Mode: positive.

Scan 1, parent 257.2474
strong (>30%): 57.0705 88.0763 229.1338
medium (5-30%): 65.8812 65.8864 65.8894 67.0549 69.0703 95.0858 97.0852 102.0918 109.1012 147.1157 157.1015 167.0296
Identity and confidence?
Fragments with one fitting formula: 69.0703 C5H9+, 57.0705 C4H9+. Formula: undetermined. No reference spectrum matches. tR 0.8 min.

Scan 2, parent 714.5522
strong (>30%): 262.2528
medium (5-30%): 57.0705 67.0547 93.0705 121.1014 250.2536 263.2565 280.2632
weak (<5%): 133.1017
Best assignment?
Fragments with one fitting formula: 93.0705 C7H9+, 67.0547 C5H7+, 57.0705 C4H9+. Formula: undetermined. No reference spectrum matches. tR 0.8 min.

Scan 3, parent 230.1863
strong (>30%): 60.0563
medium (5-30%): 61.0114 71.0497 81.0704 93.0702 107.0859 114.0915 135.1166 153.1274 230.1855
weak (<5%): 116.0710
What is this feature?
Fragments with one fitting formula: 153.1274 C10H17O+, 114.0915 C6H12NO+, 107.0859 C8H11+, 93.0702 C7H9+, 81.0704 C6H9+, 71.0497 C4H7O+. Formula: undetermined. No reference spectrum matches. tR 1.2 min.

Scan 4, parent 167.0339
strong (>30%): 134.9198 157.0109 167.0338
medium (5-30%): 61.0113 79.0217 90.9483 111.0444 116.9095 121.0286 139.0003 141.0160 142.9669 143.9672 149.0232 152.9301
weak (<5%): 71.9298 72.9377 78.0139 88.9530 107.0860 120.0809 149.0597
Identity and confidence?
Fragments with one fitting formula: 111.0444 C6H7O2+. Formula: undetermined. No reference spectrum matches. tR 1.2 min.

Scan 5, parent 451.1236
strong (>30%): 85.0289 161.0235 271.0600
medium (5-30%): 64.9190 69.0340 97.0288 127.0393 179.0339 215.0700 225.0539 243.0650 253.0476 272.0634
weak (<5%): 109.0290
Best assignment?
Fragments with one fitting formula: 127.0393 C6H7O3+, 97.0288 C5H5O2+, 85.0289 C4H5O2+, 69.0340 C4H5O+. Formula: undetermined. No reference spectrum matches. tR 1.3 min.

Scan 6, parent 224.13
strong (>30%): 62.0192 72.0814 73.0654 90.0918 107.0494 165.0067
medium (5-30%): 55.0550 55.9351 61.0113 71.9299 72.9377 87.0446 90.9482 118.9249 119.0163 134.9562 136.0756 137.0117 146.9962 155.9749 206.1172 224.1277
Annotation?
Fragments with one fitting formula: 107.0494 C7H7O+, 90.0918 C4H12NO+, 87.0446 C4H7O2+, 73.0654 C4H9O+, 72.0814 C4H10N+, 55.0550 C4H7+. Formula: undetermined. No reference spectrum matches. tR 1.3 min.

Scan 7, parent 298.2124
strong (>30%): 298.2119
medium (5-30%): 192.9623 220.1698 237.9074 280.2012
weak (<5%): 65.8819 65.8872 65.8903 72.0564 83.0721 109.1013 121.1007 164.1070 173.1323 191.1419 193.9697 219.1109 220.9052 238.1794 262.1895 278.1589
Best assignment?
Fragments with one fitting formula: 173.1323 C13H17+, 109.1013 C8H13+. Formula: undetermined. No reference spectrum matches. tR 1.5 min.

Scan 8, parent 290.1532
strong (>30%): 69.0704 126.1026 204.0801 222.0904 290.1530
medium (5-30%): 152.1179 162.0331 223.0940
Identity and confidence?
Fragments with one fitting formula: 126.1026 C6H12N3+, 69.0704 C5H9+. Formula: undetermined. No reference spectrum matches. tR 1.6 min.

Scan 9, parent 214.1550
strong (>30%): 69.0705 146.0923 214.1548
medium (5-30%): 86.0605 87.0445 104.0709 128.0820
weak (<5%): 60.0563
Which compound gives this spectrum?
Fragments with one fitting formula: 146.0923 C5H12N3O2+, 128.0820 C5H10N3O+, 104.0709 C4H10NO2+, 87.0445 C4H7O2+, 86.0605 C4H8NO+, 69.0705 C5H9+. Formula: undetermined. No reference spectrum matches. tR 1.6 min.

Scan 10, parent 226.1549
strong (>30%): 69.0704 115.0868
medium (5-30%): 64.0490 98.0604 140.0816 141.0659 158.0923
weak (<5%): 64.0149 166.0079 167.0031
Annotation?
Fragments with one fitting formula: 158.0923 C6H12N3O2+, 141.0659 C6H9N2O2+, 140.0816 C6H10N3O+, 115.0868 C5H11N2O+, 98.0604 C5H8NO+, 69.0704 C5H9+. Formula: undetermined. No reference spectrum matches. tR 1.7 min.

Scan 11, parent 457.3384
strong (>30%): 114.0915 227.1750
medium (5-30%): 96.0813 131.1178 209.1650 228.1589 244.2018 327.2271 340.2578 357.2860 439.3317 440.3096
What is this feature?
Fragments with one fitting formula: 131.1178 C6H15N2O+, 114.0915 C6H12NO+, 96.0813 C6H10N+. Formula: undetermined. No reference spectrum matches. tR 1.7 min.

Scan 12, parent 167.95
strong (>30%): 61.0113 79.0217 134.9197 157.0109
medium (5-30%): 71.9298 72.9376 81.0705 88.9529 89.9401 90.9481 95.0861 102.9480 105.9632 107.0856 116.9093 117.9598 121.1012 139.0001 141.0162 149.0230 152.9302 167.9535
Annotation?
Likely inorganic or metal-containing ion. tR 1.8 min.

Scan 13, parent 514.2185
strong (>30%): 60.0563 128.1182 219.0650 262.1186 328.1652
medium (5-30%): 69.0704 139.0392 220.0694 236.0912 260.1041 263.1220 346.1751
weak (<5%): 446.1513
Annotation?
Fragments with one fitting formula: 139.0392 C7H7O3+, 128.1182 C6H14N3+, 69.0704 C5H9+. Formula: undetermined. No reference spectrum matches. tR 1.8 min.

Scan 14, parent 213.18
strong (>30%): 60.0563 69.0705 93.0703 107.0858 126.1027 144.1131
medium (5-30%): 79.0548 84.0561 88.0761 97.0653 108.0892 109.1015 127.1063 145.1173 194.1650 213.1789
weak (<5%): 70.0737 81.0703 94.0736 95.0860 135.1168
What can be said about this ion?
Ion C11H22N3O+, likely [M+H]+ of C11H21N3O; structure open. What was isolated is the M+1 isotope of that ion. tR 1.8 min.

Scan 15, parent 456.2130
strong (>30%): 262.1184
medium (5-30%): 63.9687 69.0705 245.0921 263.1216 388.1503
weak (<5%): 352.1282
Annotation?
Fragments with one fitting formula: 69.0705 C5H9+. Formula: undetermined. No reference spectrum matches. tR 1.9 min.

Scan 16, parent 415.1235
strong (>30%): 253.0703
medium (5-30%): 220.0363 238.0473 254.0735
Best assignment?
Formula: undetermined. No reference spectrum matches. tR 1.9 min.

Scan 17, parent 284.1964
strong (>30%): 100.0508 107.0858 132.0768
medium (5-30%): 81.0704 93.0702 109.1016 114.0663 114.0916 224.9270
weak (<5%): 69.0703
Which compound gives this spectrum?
Fragments with one fitting formula: 114.0916 C6H12NO+, 114.0663 C4H8N3O+, 109.1016 C8H13+, 107.0858 C8H11+, 100.0508 C3H6N3O+, 93.0702 C7H9+, 81.0704 C6H9+. Formula: undetermined. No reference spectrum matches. tR 1.9 min.

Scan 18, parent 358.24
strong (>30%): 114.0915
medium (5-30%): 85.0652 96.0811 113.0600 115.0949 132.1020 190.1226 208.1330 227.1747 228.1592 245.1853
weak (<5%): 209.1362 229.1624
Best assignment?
Fragments with one fitting formula: 132.1020 C6H14NO2+, 114.0915 C6H12NO+, 113.0600 C6H9O2+, 96.0811 C6H10N+, 85.0652 C5H9O+. Formula: undetermined. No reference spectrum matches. tR 2.0 min.

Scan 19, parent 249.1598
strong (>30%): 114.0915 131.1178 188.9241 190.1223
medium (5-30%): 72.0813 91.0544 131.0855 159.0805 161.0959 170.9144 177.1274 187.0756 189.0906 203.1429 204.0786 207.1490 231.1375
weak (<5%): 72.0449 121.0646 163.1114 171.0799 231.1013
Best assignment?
Fragments with one fitting formula: 131.0855 C10H11+, 114.0915 C6H12NO+, 91.0544 C7H7+, 72.0813 C4H10N+. Commonly read as 91.0544 (benzyl or tropylium), though other structures fit. Formula: undetermined. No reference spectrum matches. tR 2.1 min.

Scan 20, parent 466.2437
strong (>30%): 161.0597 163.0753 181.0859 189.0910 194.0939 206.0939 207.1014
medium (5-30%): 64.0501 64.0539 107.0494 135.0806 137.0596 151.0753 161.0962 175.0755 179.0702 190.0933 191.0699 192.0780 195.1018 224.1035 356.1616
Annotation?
Fragments with one fitting formula: 135.0806 C9H11O+, 107.0494 C7H7O+. Formula: undetermined. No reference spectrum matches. tR 2.2 min.

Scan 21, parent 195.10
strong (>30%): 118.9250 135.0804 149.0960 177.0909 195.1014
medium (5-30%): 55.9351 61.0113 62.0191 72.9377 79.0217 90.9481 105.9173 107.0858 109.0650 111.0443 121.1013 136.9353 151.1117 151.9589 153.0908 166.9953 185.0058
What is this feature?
Fragments with one fitting formula: 151.1117 C10H15O+, 135.0804 C9H11O+, 111.0443 C6H7O2+, 109.0650 C7H9O+, 107.0858 C8H11+. Formula: undetermined. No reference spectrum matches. tR 2.4 min.

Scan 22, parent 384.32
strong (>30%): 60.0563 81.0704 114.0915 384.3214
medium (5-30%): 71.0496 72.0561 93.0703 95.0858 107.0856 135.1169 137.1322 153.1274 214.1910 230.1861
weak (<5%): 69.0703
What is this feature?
Fragments with one fitting formula: 153.1274 C10H17O+, 137.1322 C10H17+, 114.0915 C6H12NO+, 95.0858 C7H11+, 93.0703 C7H9+, 81.0704 C6H9+, 72.0561 C2H6N3+, 71.0496 C4H7O+. Formula: undetermined. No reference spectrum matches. tR 2.7 min.

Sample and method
Organism or sample type: Euphorbiaceae
MS platform: Q-Exactive Plus
Preparation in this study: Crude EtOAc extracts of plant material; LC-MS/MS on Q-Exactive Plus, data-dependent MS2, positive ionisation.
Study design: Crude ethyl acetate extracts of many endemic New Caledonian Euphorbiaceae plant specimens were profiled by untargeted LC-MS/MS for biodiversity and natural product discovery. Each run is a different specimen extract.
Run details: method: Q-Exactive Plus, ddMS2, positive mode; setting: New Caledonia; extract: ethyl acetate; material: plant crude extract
Study: New Caledonian Euphorbiaceae part2
Repository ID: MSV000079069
